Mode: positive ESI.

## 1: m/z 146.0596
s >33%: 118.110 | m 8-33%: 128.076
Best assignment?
Ion formula probably C9H8NO+. This scan alone may not settle the call. Much of the strong signal is not assigned to this ion. Observed at 542 s.

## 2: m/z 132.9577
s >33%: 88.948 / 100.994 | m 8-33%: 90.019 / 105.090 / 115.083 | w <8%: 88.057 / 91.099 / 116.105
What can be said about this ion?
Likely inorganic or metal-containing ion. This scan alone may not settle the call. Estimated probability 0.72. Observed at 548 s.

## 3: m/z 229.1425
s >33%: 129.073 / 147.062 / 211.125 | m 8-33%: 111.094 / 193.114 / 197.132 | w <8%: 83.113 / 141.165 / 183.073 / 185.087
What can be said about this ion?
Ion formula C12H21O4+; adduct and structure open. This scan alone may not settle the call. Much of the strong signal is not assigned to this ion. Observed at 552 s.

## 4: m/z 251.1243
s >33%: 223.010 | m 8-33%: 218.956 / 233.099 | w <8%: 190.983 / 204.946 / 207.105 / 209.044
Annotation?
Ion formula probably C12H20NaO4+. This ion alone may not settle the call. Much of the strong signal is not assigned to this ion. Observed at 552 s.

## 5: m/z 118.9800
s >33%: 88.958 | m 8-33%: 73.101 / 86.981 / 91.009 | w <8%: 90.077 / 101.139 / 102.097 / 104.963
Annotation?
Likely inorganic or metal-containing ion. This scan alone may not settle the call. Estimated probability 0.78. Observed at 553 s.

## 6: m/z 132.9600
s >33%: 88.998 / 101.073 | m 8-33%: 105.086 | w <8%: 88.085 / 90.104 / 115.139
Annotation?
Likely inorganic or metal-containing ion. This scan alone may not settle the call. Estimated probability 0.78. Observed at 570 s.

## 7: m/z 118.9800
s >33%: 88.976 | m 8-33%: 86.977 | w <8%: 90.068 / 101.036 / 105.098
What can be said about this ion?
Likely inorganic or metal-containing ion. Estimated probability 0.65. Observed at 591 s.

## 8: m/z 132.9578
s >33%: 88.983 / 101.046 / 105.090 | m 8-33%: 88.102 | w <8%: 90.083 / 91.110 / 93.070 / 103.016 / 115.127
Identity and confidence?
Likely inorganic or metal-containing ion. This scan alone may not settle the call. Estimated probability 0.75. Observed at 598 s.

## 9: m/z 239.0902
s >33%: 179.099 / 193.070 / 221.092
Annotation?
Ion formula probably C12H15O5+. This scan alone may not settle the call. Much of the strong signal is not assigned to this ion. Observed at 615 s.

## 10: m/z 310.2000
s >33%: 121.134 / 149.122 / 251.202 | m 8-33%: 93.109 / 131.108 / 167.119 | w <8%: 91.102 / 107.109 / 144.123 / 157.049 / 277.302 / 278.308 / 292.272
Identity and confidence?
Ion formula probably C15H29NNaO4+. This ion alone may not settle the call. Much of the strong signal is not assigned to this ion. Observed at 627 s.

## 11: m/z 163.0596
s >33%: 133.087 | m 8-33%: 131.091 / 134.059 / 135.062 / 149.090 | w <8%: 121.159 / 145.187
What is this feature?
Ion formula probably C6H11O5+. This scan alone may not settle the call. Much of the strong signal is not assigned to this ion. Observed at 629 s.

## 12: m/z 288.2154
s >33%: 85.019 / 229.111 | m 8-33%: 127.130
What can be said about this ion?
Ion formula probably C15H30NO4+. This scan alone may not settle the call. Much of the strong signal is not assigned to this ion. Observed at 631 s.

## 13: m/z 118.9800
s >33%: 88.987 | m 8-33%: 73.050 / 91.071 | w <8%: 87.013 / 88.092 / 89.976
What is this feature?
Likely inorganic or metal-containing ion. This scan alone may not settle the call. Estimated probability 0.78. Observed at 634 s.

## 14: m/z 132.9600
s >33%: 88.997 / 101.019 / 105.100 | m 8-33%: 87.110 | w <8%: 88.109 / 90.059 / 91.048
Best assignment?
Likely inorganic or metal-containing ion. This scan alone may not settle the call. Estimated probability 0.78. Observed at 647 s.

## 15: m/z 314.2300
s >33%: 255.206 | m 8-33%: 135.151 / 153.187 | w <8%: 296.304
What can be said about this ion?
Ion formula probably C17H32NO4+. This scan alone may not settle the call. Much of the strong signal is not assigned to this ion. Observed at 652 s.

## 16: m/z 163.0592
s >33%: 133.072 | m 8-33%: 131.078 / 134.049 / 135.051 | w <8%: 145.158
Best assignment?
Ion formula probably C6H11O5+. This scan alone may not settle the call. Much of the strong signal is not assigned to this ion. Observed at 654 s.

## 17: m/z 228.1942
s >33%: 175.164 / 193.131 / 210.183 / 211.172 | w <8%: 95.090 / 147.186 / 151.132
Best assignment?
Ion formula C13H26NO2+; adduct and structure open. This scan alone may not settle the call. Much of the strong signal is not assigned to this ion. Observed at 665 s.

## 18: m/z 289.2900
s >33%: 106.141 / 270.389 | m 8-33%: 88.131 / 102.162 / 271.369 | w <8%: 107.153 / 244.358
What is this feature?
Ion formula probably C17H38NO2+. The selected precursor is its M+1 isotope peak. Observed at 666 s.

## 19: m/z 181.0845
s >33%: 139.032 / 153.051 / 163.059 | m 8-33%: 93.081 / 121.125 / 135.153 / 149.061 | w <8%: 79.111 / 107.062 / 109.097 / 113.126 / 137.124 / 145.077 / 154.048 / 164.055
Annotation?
Ion formula probably C10H13O3+. This scan alone may not settle the call. Much of the strong signal is not assigned to this ion. Observed at 667 s.

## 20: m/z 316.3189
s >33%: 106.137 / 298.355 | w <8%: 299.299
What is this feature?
Ion formula probably C19H42NO2+. This scan alone may not settle the call. Much of the strong signal is not assigned to this ion. Observed at 670 s.

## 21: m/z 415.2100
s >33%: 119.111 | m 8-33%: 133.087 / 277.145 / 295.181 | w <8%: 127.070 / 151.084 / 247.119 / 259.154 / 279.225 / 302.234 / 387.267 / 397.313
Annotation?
Ion formula probably C22H32NaO6+. This scan alone may not settle the call. Much of the strong signal is not assigned to this ion. Observed at 682 s.

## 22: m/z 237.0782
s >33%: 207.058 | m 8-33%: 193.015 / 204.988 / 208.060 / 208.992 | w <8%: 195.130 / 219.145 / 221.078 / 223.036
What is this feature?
Likely siloxane background ion. This scan alone may not settle the call. Estimated probability 0.93. Observed at 688 s.

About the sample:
Organism or sample type: Homo sapiens
Instrument: LTQ Orbitrap Velos (Thermo Scientific)
Sample: material: maternal plasma
Title: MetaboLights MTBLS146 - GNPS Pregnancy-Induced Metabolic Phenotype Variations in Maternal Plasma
